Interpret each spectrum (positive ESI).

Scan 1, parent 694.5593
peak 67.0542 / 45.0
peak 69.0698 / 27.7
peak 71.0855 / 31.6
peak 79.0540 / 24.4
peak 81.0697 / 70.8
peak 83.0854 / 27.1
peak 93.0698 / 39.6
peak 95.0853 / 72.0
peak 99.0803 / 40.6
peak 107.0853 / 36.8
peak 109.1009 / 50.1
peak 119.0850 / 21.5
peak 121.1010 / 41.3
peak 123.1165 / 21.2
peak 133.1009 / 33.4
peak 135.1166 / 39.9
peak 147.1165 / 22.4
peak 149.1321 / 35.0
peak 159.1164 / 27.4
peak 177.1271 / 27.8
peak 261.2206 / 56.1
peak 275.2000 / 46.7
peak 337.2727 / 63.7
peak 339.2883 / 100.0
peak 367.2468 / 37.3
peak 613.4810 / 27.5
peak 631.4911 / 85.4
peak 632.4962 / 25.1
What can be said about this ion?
Tentative composition C41H76NO7+. Observed at 9.5 min.
Fragment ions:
  631.4911: C39H67O6+ loss of C2H9NO
  613.4810: C39H65O5+ loss of C2H11NO2
  367.2468: C21H35O5+
  339.2883: C21H39O3+
  337.2727: C21H37O3+
  275.2000: C18H27O2+
  261.2206: C18H29O+
  177.1271: C12H17O+
  159.1164: C12H15+
  149.1321: C11H17+
  147.1165: C11H15+
  135.1166: C10H15+
  133.1009: C10H13+
  123.1165: C9H15+
  119.0850: C9H11+
  109.1009: C8H13+
  107.0853: C8H11+
  99.0803: C6H11O+
  95.0853: C7H11+
  93.0698: C7H9+
  83.0854: C6H11+
  81.0697: C6H9+
  79.0540: C6H7+
  71.0855: C5H11+
  69.0698: C5H9+
  67.0542: C5H7+

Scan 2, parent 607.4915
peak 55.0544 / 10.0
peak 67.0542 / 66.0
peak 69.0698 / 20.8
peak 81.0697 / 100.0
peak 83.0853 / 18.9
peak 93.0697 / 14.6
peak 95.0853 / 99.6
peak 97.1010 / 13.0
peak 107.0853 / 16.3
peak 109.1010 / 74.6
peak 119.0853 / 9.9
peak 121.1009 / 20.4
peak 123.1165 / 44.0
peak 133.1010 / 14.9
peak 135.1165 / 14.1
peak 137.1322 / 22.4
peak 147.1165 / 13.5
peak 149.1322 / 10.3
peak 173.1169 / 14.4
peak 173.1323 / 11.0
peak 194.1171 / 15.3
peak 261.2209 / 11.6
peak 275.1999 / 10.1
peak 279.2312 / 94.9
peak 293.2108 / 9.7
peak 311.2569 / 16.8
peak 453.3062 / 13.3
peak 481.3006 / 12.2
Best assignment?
Tentative composition C37H67O6+. Observed at 9.5 min.
Fragment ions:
  311.2569: C19H35O3+
  293.2108: C18H29O3+
  279.2312: C18H31O2+
  275.1999: C18H27O2+
  261.2209: C18H29O+
  173.1323: C13H17+
  173.1169: C9H17O3+
  149.1322: C11H17+
  147.1165: C11H15+
  137.1322: C10H17+
  135.1165: C10H15+
  133.1010: C10H13+
  123.1165: C9H15+
  119.0853: C9H11+
  109.1010: C8H13+
  107.0853: C8H11+
  97.1010: C7H13+
  95.0853: C7H11+
  93.0697: C7H9+
  83.0853: C6H11+
  81.0697: C6H9+
  69.0698: C5H9+
  67.0542: C5H7+
  55.0544: C4H7+

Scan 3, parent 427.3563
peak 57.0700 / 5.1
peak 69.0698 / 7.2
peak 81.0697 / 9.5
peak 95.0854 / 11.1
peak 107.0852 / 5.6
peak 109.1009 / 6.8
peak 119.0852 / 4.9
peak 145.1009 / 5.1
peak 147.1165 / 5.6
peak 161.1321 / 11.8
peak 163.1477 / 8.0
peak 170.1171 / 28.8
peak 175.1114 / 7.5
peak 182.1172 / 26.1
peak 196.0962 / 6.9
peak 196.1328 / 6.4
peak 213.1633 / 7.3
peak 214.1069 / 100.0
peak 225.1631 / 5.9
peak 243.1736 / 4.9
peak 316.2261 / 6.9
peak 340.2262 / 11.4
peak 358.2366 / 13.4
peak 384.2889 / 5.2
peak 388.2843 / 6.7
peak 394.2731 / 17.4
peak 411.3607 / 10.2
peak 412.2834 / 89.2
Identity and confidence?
The ion is C29H47O2+. A better scan would help confirm this. Some main peaks are unassigned, so the spectrum may be mixed. Observed at 9.5 min.

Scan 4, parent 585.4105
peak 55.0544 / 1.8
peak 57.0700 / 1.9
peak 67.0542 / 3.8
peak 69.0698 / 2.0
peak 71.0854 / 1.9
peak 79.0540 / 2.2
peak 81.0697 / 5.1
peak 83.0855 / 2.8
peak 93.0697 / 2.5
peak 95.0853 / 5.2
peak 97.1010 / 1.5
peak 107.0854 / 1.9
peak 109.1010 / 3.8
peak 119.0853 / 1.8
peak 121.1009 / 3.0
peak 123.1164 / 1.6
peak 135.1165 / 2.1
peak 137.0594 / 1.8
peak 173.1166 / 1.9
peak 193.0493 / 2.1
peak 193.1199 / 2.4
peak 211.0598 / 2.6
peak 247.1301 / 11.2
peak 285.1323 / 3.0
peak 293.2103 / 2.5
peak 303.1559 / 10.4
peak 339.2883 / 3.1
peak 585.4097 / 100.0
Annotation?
C34H58NaO6+; most likely C34H58O6 as [M+Na]+. No structure assigned. This ion alone may not settle the call. Observed at 9.5 min.
Fragment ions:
  585.4097: C34H58NaO6+ (precursor)
  339.2883: C21H39O3+
  303.1559: C16H24NaO4+
  293.2103: C18H29O3+
  285.1323: C14H21O6+
  247.1301: C13H20NaO3+
  211.0598: C10H11O5+
  193.1199: C10H18NaO2+
  193.0493: C10H9O4+
  173.1166: C9H17O3+
  137.0594: C8H9O2+
  135.1165: C10H15+
  123.1164: C9H15+
  119.0853: C9H11+
  109.1010: C8H13+
  107.0854: C8H11+
  97.1010: C7H13+
  95.0853: C7H11+
  93.0697: C7H9+
  83.0855: C6H11+
  81.0697: C6H9+
  79.0540: C6H7+
  71.0854: C5H11+
  69.0698: C5H9+
  67.0542: C5H7+
  57.0700: C4H9+
  55.0544: C4H7+

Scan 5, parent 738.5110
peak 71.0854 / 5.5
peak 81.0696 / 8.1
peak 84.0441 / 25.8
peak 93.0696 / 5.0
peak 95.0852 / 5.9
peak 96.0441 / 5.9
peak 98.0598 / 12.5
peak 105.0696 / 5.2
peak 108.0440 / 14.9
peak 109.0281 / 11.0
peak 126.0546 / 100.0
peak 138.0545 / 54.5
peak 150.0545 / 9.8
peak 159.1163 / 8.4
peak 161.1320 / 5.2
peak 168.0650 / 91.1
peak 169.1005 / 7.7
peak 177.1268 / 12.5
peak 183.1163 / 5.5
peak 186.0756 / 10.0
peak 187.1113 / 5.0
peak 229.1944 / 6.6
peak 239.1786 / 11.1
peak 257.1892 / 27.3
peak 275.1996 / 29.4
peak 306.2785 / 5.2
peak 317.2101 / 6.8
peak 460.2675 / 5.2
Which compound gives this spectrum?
Tentative composition C39H73NNaO10+. This ion alone may not settle the call. Observed at 9.4 min.
Fragment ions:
  317.2101: C20H29O3+
  306.2785: C20H36NO+
  275.1996: C18H27O2+
  257.1892: C18H25O+
  239.1786: C18H23+
  229.1944: C17H25+
  187.1113: C13H15O+
  186.0756: C8H12NO4+
  183.1163: C14H15+
  177.1268: C12H17O+
  169.1005: C13H13+
  168.0650: C8H10NO3+
  161.1320: C12H17+
  159.1163: C12H15+
  150.0545: C8H8NO2+
  138.0545: C7H8NO2+
  126.0546: C6H8NO2+
  109.0281: C6H5O2+
  108.0440: C6H6NO+
  105.0696: C8H9+
  98.0598: C5H8NO+
  96.0441: C5H6NO+
  95.0852: C7H11+
  93.0696: C7H9+
  84.0441: C4H6NO+
  81.0696: C6H9+
  71.0854: C5H11+

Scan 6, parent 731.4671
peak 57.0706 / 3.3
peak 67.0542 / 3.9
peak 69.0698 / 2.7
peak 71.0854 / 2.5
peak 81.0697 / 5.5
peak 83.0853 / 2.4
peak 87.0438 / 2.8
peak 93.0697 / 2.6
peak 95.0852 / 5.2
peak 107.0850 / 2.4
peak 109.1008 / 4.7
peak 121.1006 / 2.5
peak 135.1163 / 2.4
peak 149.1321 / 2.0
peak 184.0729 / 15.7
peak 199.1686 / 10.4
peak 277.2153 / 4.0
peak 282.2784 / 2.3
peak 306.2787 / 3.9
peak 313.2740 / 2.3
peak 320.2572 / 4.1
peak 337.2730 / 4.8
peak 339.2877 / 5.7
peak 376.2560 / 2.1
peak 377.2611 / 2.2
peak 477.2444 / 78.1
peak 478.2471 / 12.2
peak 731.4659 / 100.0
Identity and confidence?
Low-mass fragments fit 109.1008 C8H13+, 95.0852 C7H11+, 81.0697 C6H9+, 67.0542 C5H7+. Formula candidates: C37H67N2O12+ (score 0.27, explains 89%). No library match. Observed at 9.4 min.

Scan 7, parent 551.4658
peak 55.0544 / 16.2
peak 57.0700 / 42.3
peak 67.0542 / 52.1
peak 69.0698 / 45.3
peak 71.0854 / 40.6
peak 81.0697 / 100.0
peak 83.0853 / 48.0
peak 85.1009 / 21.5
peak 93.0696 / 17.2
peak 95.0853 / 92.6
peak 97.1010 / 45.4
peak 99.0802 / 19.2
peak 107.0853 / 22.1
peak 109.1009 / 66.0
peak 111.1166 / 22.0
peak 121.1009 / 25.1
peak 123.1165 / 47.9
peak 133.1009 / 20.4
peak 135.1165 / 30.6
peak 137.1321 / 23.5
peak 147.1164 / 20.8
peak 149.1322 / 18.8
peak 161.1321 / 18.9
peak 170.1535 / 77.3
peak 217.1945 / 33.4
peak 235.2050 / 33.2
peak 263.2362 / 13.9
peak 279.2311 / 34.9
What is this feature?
Tentative composition C34H63O5+. Observed at 9.5 min.
Fragment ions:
  279.2311: C18H31O2+
  263.2362: C18H31O+
  235.2050: C16H27O+
  217.1945: C16H25+
  161.1321: C12H17+
  149.1322: C11H17+
  147.1164: C11H15+
  137.1321: C10H17+
  135.1165: C10H15+
  133.1009: C10H13+
  123.1165: C9H15+
  111.1166: C8H15+
  109.1009: C8H13+
  107.0853: C8H11+
  99.0802: C6H11O+
  97.1010: C7H13+
  95.0853: C7H11+
  93.0696: C7H9+
  85.1009: C6H13+
  83.0853: C6H11+
  81.0697: C6H9+
  71.0854: C5H11+
  69.0698: C5H9+
  67.0542: C5H7+
  57.0700: C4H9+
  55.0544: C4H7+

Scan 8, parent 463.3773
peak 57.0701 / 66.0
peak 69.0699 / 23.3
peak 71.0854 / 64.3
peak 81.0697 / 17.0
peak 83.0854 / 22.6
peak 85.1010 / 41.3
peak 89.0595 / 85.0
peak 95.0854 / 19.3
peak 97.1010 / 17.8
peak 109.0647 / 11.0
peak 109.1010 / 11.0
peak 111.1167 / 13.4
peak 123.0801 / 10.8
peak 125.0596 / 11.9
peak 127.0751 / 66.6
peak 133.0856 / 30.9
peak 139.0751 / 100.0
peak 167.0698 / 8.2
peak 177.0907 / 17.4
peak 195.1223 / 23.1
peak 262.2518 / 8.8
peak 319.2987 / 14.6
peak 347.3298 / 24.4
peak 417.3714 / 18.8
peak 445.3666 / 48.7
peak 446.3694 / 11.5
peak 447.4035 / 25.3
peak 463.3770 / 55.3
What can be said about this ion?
Tentatively the lipid MG 26:4 (C29H50O4, [M+H]+). Observed at 9.5 min.
Fragment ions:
  463.3770: C29H51O4+ (precursor)
  445.3666: C29H49O3+ loss of H2O
  417.3714: C28H49O2+ loss of CH2O2
  347.3298: C24H43O+ loss of C5H8O3
  319.2987: C22H39O+ loss of C7H12O3
  177.0907: C11H13O2+
  167.0698: C9H11O3+
  139.0751: C8H11O2+
  127.0751: C7H11O2+
  125.0596: C7H9O2+
  123.0801: C8H11O+
  111.1167: C8H15+
  109.1010: C8H13+
  109.0647: C7H9O+
  97.1010: C7H13+
  95.0854: C7H11+
  85.1010: C6H13+
  83.0854: C6H11+
  81.0697: C6H9+
  71.0854: C5H11+
  69.0699: C5H9+
  57.0701: C4H9+

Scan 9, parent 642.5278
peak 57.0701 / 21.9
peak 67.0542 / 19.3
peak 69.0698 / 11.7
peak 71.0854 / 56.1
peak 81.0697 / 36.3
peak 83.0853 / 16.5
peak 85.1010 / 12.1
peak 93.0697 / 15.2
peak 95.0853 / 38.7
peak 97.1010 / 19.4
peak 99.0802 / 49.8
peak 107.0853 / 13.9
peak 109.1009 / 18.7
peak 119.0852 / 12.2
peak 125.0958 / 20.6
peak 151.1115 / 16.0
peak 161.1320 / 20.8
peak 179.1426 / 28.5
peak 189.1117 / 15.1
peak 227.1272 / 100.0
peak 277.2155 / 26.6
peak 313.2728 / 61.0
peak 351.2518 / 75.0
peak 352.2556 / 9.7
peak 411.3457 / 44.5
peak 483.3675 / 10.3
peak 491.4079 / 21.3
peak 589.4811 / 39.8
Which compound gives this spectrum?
C37H72NO7+; most likely C37H68O7 as [M+NH4]+. No structure assigned. Observed at 9.6 min.
Fragment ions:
  589.4811: C37H65O5+ loss of 2 H2O + NH3
  483.3675: C28H51O6+ loss of C9H21NO
  411.3457: C25H47O4+
  351.2518: C21H35O4+
  313.2728: C19H37O3+
  277.2155: C18H29O2+
  227.1272: C12H19O4+
  189.1117: C9H17O4+
  179.1426: C12H19O+
  161.1320: C12H17+
  151.1115: C10H15O+
  125.0958: C8H13O+
  119.0852: C9H11+
  109.1009: C8H13+
  107.0853: C8H11+
  99.0802: C6H11O+
  97.1010: C7H13+
  95.0853: C7H11+
  93.0697: C7H9+
  85.1010: C6H13+
  83.0853: C6H11+
  81.0697: C6H9+
  71.0854: C5H11+
  69.0698: C5H9+
  67.0542: C5H7+
  57.0701: C4H9+

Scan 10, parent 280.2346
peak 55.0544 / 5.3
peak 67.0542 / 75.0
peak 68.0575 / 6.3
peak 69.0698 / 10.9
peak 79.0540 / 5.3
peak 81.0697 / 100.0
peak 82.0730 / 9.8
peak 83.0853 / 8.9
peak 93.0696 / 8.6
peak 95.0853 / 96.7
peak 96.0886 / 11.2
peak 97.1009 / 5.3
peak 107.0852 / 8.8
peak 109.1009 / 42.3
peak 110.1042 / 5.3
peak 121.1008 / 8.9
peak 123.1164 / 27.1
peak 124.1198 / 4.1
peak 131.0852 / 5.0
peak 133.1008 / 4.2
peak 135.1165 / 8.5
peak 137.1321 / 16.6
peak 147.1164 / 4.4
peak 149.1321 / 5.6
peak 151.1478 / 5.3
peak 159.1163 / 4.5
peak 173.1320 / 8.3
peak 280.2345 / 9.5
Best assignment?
The ion is C18H31O2+. Class: Fatty Acyls. The selected precursor is its M+1 isotope peak. Observed at 9.6 min.

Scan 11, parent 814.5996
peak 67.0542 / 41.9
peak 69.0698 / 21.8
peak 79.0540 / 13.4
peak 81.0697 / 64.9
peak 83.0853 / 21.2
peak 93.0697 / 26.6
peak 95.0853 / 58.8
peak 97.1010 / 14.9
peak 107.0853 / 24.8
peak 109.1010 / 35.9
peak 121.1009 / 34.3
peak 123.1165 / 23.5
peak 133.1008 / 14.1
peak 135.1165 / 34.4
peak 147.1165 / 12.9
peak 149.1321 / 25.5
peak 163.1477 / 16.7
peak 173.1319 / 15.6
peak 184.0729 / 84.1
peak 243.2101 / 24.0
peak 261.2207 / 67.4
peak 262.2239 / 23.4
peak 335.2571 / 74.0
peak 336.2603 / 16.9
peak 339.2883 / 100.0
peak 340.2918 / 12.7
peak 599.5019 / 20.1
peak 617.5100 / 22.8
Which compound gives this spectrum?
Low-mass fragments fit 173.1319 C13H17+, 163.1477 C12H19+, 149.1321 C11H17+, 147.1165 C11H15+, 135.1165 C10H15+, 133.1008 C10H13+, 123.1165 C9H15+, 109.1010 C8H13+, 107.0853 C8H11+, 97.1010 C7H13+, 95.0853 C7H11+, 93.0697 C7H9+, 83.0853 C6H11+, 81.0697 C6H9+, 79.0540 C6H7+, 69.0698 C5H9+, 67.0542 C5H7+. No confident formula. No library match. Observed at 9.5 min.

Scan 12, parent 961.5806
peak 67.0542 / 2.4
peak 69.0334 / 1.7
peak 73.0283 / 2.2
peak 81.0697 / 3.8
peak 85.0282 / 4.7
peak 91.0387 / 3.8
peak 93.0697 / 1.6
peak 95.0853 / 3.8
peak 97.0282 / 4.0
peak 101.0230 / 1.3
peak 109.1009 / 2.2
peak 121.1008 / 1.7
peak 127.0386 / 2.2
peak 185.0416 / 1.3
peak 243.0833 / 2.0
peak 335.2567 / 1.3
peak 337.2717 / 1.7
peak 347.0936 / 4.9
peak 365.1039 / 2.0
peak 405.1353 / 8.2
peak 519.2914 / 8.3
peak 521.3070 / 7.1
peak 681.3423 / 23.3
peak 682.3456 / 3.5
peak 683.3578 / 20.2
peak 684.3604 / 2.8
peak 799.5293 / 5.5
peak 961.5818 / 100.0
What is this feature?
Tentative composition C48H85N2O17+. This ion alone may not settle the call. Observed at 9.5 min.
Fragment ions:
  961.5818: C48H85N2O17+ (precursor)
  799.5293: C42H75N2O12+ loss of C6H10O5
  683.3578: C30H55N2O15+
  681.3423: C30H53N2O15+
  519.2914: C24H43N2O10+
  347.0936: C24H13NO2+•
  335.2567: C21H35O3+
  127.0386: C6H7O3+
  109.1009: C8H13+
  101.0230: C4H5O3+
  97.0282: C5H5O2+
  95.0853: C7H11+
  93.0697: C7H9+
  91.0387: C3H7O3+
  85.0282: C4H5O2+
  81.0697: C6H9+
  73.0283: C3H5O2+
  69.0334: C4H5O+
  67.0542: C5H7+

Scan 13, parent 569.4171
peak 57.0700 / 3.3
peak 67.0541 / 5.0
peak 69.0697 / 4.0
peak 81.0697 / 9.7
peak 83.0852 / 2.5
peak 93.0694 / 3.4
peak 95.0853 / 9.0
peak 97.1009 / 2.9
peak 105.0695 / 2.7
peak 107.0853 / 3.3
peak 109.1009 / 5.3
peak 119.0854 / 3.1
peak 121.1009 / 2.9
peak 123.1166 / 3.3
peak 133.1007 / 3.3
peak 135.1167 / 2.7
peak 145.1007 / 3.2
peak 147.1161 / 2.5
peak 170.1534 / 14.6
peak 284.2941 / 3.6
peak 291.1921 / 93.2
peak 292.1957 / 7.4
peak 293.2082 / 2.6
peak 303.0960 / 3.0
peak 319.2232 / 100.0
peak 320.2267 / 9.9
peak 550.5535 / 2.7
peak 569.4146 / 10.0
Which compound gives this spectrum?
Low-mass fragments fit 170.1534 C10H20NO+, 109.1009 C8H13+, 95.0853 C7H11+, 81.0697 C6H9+, 67.0541 C5H7+. No confident formula. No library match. Observed at 9.4 min.

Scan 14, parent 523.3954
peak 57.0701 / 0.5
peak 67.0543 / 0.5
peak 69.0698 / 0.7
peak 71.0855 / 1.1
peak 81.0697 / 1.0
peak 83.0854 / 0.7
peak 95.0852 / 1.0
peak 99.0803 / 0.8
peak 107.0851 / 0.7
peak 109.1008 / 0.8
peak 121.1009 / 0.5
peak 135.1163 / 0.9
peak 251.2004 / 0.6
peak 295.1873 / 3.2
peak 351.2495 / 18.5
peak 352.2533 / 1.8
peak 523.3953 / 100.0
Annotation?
Low-mass fragments fit 95.0852 C7H11+, 81.0697 C6H9+, 71.0855 C5H11+. Formula candidates: C29H56NaO6+ (score 0.25, explains 93%). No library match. Observed at 9.5 min.

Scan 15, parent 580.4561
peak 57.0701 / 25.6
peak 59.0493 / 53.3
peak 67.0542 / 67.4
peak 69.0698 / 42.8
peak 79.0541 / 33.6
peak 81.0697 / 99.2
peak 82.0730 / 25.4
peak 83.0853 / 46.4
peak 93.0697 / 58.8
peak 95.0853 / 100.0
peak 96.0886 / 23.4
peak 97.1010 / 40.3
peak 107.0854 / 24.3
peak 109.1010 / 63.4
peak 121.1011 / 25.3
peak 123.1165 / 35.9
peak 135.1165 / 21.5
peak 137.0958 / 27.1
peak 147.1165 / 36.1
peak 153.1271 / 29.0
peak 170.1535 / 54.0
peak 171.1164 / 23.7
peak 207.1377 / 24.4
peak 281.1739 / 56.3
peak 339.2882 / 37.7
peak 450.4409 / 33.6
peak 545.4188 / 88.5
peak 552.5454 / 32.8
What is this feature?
Tentative composition C34H62NO6+. Observed at 9.6 min.
Fragment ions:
  545.4188: C34H57O5+ loss of H2O + NH3
  339.2882: C21H39O3+
  281.1739: C16H25O4+
  207.1377: C13H19O2+
  171.1164: C13H15+
  170.1535: C10H20NO+
  153.1271: C10H17O+
  147.1165: C11H15+
  137.0958: C9H13O+
  135.1165: C10H15+
  123.1165: C9H15+
  109.1010: C8H13+
  107.0854: C8H11+
  97.1010: C7H13+
  95.0853: C7H11+
  93.0697: C7H9+
  83.0853: C6H11+
  81.0697: C6H9+
  79.0541: C6H7+
  69.0698: C5H9+
  67.0542: C5H7+
  59.0493: C3H7O+
  57.0701: C4H9+

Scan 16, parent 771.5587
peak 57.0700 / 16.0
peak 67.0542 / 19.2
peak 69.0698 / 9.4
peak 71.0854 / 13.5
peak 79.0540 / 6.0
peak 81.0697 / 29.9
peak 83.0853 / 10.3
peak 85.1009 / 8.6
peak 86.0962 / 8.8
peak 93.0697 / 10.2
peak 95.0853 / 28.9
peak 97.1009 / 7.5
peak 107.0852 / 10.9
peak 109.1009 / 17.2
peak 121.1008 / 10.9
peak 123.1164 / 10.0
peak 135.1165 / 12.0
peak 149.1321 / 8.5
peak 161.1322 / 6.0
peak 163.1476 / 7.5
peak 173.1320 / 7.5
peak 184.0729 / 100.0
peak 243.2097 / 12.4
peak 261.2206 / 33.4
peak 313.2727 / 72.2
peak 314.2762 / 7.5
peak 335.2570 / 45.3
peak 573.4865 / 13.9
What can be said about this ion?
Low-mass fragments fit 173.1320 C13H17+, 163.1476 C12H19+, 161.1322 C12H17+, 149.1321 C11H17+, 135.1165 C10H15+, 123.1164 C9H15+, 109.1009 C8H13+, 107.0852 C8H11+, 97.1009 C7H13+, 95.0853 C7H11+, 93.0697 C7H9+, 86.0962 C5H12N+, 85.1009 C6H13+, 83.0853 C6H11+, 81.0697 C6H9+, 79.0540 C6H7+, 71.0854 C5H11+, 69.0698 C5H9+, 67.0542 C5H7+, 57.0700 C4H9+. No confident formula. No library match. Observed at 9.5 min.

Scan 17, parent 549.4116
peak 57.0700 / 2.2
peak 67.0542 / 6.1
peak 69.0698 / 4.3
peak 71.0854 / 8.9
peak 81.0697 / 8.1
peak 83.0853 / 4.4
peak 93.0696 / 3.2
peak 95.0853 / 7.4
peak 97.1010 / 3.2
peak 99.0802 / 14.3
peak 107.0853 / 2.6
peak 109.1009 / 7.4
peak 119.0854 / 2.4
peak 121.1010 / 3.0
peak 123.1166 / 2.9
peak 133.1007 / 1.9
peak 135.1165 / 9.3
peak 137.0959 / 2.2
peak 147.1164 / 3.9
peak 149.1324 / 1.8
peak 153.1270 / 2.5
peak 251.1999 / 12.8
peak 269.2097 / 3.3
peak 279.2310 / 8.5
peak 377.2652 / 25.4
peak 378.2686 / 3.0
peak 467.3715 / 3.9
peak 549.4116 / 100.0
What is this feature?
Tentative composition C33H57O6+. This ion alone may not settle the call. Observed at 9.5 min.
Fragment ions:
  549.4116: C33H57O6+ (precursor)
  467.3715: C28H51O5+ loss of C5H6O
  279.2310: C18H31O2+
  269.2097: C16H29O3+
  251.1999: C16H27O2+
  153.1270: C10H17O+
  149.1324: C11H17+
  147.1164: C11H15+
  137.0959: C9H13O+
  135.1165: C10H15+
  133.1007: C10H13+
  123.1166: C9H15+
  119.0854: C9H11+
  109.1009: C8H13+
  107.0853: C8H11+
  99.0802: C6H11O+
  97.1010: C7H13+
  95.0853: C7H11+
  93.0696: C7H9+
  83.0853: C6H11+
  81.0697: C6H9+
  71.0854: C5H11+
  69.0698: C5H9+
  67.0542: C5H7+
  57.0700: C4H9+

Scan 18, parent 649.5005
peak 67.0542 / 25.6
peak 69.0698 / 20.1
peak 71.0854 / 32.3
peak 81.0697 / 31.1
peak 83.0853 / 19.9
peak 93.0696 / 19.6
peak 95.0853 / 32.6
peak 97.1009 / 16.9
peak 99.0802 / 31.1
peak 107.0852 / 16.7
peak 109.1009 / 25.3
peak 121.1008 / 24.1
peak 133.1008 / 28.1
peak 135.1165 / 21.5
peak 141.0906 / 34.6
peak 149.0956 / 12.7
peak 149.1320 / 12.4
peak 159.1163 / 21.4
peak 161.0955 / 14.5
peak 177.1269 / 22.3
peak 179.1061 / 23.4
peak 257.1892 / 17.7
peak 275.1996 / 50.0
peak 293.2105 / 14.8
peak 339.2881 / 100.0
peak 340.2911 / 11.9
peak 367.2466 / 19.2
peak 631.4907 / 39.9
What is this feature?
Tentative composition C39H69O7+. Observed at 9.4 min.
Fragment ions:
  631.4907: C39H67O6+ loss of H2O
  367.2466: C21H35O5+
  339.2881: C21H39O3+
  293.2105: C18H29O3+
  275.1996: C18H27O2+
  257.1892: C18H25O+
  179.1061: C11H15O2+
  177.1269: C12H17O+
  161.0955: C11H13O+
  159.1163: C12H15+
  149.1320: C11H17+
  149.0956: C10H13O+
  141.0906: C8H13O2+
  135.1165: C10H15+
  133.1008: C10H13+
  109.1009: C8H13+
  107.0852: C8H11+
  99.0802: C6H11O+
  97.1009: C7H13+
  95.0853: C7H11+
  93.0696: C7H9+
  83.0853: C6H11+
  81.0697: C6H9+
  71.0854: C5H11+
  69.0698: C5H9+
  67.0542: C5H7+

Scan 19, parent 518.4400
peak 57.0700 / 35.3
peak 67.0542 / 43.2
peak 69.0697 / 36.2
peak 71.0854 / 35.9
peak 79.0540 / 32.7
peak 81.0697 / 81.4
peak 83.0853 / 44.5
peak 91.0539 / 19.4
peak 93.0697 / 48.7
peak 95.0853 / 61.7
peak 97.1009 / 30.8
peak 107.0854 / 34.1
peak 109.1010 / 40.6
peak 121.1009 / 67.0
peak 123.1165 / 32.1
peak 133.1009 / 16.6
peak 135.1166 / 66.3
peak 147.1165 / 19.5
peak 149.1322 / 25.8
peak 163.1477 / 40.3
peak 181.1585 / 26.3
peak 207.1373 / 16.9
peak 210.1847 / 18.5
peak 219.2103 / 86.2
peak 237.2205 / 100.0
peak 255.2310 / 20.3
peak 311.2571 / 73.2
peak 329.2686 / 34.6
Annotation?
Formula candidates: C29H60NO6+ (score 0.86, explains 94%). If right, neutral C29H56O6, [M+NH4]+. Assuming C29H60NO6+: peaks explained: 329.2686 C19H37O4+, 255.2310 C16H31O2+, 237.2205 C16H29O+, 219.2103 C16H27+, 210.1847 C13H24NO+, 207.1373 C13H19O2+, 181.1585 C12H21O+, 163.1477 C12H19+, 149.1322 C11H17+, 147.1165 C11H15+, 135.1166 C10H15+, 133.1009 C10H13+, 123.1165 C9H15+, 109.1010 C8H13+, 107.0854 C8H11+, 97.1009 C7H13+, 95.0853 C7H11+, 93.0697 C7H9+, 91.0539 C7H7+, 83.0853 C6H11+, 81.0697 C6H9+, 79.0540 C6H7+, 71.0854 C5H11+, 69.0697 C5H9+, 67.0542 C5H7+, 57.0700 C4H9+. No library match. Observed at 9.5 min.

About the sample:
Source: Alternaria
Instrument: Q Exactive
Method: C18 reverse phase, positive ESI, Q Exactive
Material: fungal culture extract
Extract: ethyl acetate
Time: 3 weeks
Study: Chemical and Genetic Fungal Diversity
